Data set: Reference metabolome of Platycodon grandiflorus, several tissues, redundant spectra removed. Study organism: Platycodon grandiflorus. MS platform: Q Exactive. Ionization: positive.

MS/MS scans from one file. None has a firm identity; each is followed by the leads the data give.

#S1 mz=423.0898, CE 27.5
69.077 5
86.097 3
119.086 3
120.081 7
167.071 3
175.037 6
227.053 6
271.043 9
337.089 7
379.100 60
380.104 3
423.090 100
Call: Neutral losses: CO2 to 379.100, C3H2O3 to 337.089. By mass alone: 120.081 C8H10N+. Formula candidates: C17H20NaO11+ (74% of fragment height).

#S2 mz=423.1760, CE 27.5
91.055 5 C7H7+
122.060 4 C7H8NO+
124.076 12 C7H10NO+
136.076 100 C8H10NO+
152.071 20 C8H10NO2+
164.071 83 C9H10NO2+
282.097 11
287.139 10 C16H19N2O3+ loss of C4H8O5
405.166 7 C20H25N2O7+ loss of H2O
Call: Best ion formula, uncertain: C20H27N2O8+.

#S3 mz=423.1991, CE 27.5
69.085 4
81.071 3 C6H9+
93.070 3 C7H9+
95.086 4 C7H11+
105.070 4 C8H9+
107.086 3 C8H11+
109.102 3 C8H13+
119.086 4 C9H11+
121.102 3 C9H13+
131.086 3 C10H11+
133.101 3 C10H13+
145.101 4 C11H13+
157.101 3 C12H13+
159.117 3 C12H15+
183.117 3 C14H15+
185.132 4 C14H17+
187.148 5 C14H19+
201.038 3 C6H10NaO6+
201.164 4 C15H21+
203.052 3 C6H12NaO6+
405.316 3
423.199 100 precursor
Call: Likely formula C20H32O8 ([M+Na]+, ion C20H32NaO8+).

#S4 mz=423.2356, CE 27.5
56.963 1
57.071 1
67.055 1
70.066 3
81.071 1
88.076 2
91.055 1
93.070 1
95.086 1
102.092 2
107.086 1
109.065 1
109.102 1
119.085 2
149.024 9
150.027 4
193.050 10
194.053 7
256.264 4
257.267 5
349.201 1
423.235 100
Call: By mass alone: 119.085 C9H11+, 109.102 C8H13+, 109.065 C7H9O+, 107.086 C8H11+, 102.092 C5H12NO+, 95.086 C7H11+, 93.070 C7H9+, 91.055 C7H7+, 88.076 C4H10NO+.

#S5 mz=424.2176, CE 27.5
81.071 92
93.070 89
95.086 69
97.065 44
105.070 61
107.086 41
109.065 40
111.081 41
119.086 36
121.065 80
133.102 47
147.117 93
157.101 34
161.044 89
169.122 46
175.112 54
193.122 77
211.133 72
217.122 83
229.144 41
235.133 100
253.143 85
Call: By mass alone: 169.122 C10H17O2+, 157.101 C12H13+, 147.117 C11H15+, 133.102 C10H13+, 121.065 C8H9O+, 119.086 C9H11+, 111.081 C7H11O+, 109.065 C7H9O+, 107.086 C8H11+, 105.070 C8H9+, 97.065 C6H9O+, 95.086 C7H11+, 93.070 C7H9+, 81.071 C6H9+.

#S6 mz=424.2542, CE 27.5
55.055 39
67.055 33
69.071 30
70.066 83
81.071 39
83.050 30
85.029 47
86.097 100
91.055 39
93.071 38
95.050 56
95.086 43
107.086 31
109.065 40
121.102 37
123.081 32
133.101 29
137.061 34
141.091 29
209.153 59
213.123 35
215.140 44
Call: By mass alone: 141.091 C8H13O2+, 133.101 C10H13+, 123.081 C8H11O+, 121.102 C9H13+, 109.065 C7H9O+, 107.086 C8H11+, 95.086 C7H11+, 95.050 C6H7O+, 86.097 C5H12N+.

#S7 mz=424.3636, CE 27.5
55.055 6 C4H7+
57.071 40 C4H9+
67.055 8 C5H7+
69.071 11 C5H9+
71.086 31 C5H11+
81.071 12 C6H9+
85.102 18 C6H13+
89.060 100
93.071 8 C7H9+
95.086 18 C7H11+
105.070 9 C8H9+
107.086 12 C8H11+
109.102 12 C8H13+
119.086 11 C9H11+
121.102 10 C9H13+
133.086 45
133.101 8 C10H13+
145.101 7 C11H13+
147.117 8 C11H15+
177.113 9
239.149 23 C10H23O6+ loss of C12H27N
407.337 15 C22H47O6+ loss of NH3
Call: Tentatively Laureth-5, CCCCCCCCCCCCOCCOCCOCCOCCOCCO or a related isomer (C22H46O6, [M+NH4]+).
Structure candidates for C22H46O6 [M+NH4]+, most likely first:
- Laureth-5, CCCCCCCCCCCCOCCOCCOCCOCCOCCO, p=0.65
- CCCCCC(C)CCCCCOCCOCCOCCOCCOCCO, p=0.07
- CCCCCCCCC(C)CCOCCOCCOCCOCCOCCO, p=0.06
- CCCCCCC(C)CCCCOCCOCCOCCOCCOCCO, p=0.03
- something else, p=0.19

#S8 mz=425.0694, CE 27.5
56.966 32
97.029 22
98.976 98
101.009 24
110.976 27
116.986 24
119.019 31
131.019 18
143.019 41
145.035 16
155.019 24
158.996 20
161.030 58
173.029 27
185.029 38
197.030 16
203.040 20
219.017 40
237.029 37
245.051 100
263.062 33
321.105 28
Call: By mass alone: 97.029 C5H5O2+.

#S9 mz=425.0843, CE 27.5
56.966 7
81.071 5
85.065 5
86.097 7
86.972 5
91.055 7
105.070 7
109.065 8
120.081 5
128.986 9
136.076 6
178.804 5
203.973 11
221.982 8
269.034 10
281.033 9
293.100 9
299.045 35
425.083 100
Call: By mass alone: 136.076 C8H10NO+, 120.081 C8H10N+, 109.065 C7H9O+, 105.070 C8H9+, 91.055 C7H7+, 86.097 C5H12N+, 85.065 C5H9O+, 81.071 C6H9+.

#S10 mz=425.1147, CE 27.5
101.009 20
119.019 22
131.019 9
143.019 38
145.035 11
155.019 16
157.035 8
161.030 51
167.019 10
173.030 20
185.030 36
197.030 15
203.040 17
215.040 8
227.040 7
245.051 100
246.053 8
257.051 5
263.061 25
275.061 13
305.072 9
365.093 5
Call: Neutral losses: C6H10O5 to 263.061, C6H12O6 to 245.051, C12H20O10 to 101.009. Formula candidates: C20H22N2NaO5S+ (95% of fragment height).

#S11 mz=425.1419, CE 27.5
70.066 1
185.042 2 C6H10NaO5+
187.037 13 C9H8NaO3+
188.044 2 C9H9NaO3+•
262.081 1
263.089 12 C12H16NaO5+ loss of C6H10O5
264.092 1
350.098 5 C15H19NaO8+•
425.142 100 precursor
Call: Best ion formula, uncertain: C18H26NaO10+.

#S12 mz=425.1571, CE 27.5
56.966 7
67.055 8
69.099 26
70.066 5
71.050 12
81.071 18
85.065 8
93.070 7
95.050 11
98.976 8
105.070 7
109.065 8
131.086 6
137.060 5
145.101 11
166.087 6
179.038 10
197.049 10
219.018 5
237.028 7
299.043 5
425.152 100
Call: By mass alone: 145.101 C11H13+, 131.086 C10H11+, 109.065 C7H9O+, 105.070 C8H9+, 95.050 C6H7O+, 93.070 C7H9+, 85.065 C5H9O+, 71.050 C4H7O+, 70.066 C4H8N+.

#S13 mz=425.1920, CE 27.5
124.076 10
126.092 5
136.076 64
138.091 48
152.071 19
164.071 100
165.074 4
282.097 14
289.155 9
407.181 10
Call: Formula candidates: C20H29N2O8+ (90% of fragment height). If right, neutral C20H28N2O8, [M+H]+. Under C20H29N2O8+: peaks explained: 407.181 C20H27N2O7+, 289.155 C16H21N2O3+, 282.097 C13H16NO6+, 164.071 C9H10NO2+, 152.071 C8H10NO2+, 138.091 C8H12NO+, 136.076 C8H10NO+, 126.092 C7H12NO+, 124.076 C7H10NO+.

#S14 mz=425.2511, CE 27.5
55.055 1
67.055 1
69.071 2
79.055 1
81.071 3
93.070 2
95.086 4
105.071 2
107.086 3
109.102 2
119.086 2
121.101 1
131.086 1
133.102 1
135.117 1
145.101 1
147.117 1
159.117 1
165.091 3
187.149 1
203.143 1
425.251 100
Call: By mass alone: 159.117 C12H15+, 147.117 C11H15+, 145.101 C11H13+, 135.117 C10H15+, 133.102 C10H13+, 131.086 C10H11+, 121.101 C9H13+, 119.086 C9H11+, 109.102 C8H13+, 107.086 C8H11+, 105.071 C8H9+, 95.086 C7H11+, 93.070 C7H9+, 79.055 C6H7+.

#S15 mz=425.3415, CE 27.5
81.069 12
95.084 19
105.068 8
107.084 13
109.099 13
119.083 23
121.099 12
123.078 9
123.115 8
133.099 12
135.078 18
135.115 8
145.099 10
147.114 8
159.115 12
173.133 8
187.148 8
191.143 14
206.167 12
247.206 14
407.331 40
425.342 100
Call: Composition C29H45O2+; not identified further.
